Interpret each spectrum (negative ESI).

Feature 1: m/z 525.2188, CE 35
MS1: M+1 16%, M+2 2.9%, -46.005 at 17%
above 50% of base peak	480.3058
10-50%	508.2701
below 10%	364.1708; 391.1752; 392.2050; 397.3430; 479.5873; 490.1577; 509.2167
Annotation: Best ion formula, uncertain: C22H37O14-. A better scan would help confirm this. Some main peaks are unassigned, so the spectrum may be mixed. RT 33.6 min.

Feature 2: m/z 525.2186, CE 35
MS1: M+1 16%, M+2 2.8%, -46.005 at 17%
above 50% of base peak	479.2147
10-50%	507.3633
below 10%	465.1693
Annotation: Best ion formula, uncertain: C22H37O14-. A better scan would help confirm this. Confidence 0.83. RT 33.6 min.
Peak assignments: 479.2147 = C21H35O12- (CH2O2 lost)

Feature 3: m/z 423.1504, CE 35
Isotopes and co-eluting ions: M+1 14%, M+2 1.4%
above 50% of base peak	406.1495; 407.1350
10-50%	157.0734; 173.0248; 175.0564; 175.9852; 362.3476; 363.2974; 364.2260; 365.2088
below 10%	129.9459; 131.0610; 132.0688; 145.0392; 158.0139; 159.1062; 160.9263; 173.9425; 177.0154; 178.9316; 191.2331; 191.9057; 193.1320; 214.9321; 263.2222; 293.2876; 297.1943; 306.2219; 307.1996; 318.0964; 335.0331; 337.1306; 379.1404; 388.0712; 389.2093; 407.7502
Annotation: Best ion formula, uncertain: C17H27O12-. RT 33.6 min.

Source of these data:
Listed for the study as a whole: Petroselinum crispum, blank sample
Instrument: LTQ-FT (Thermo Fisher Scientific)
Sample: treatment: greenhouse grown; tissue: shoot; cultivar: Paramount; organism: Petroselinum crispum
Study: LC-MS analysis of parsley
Accession: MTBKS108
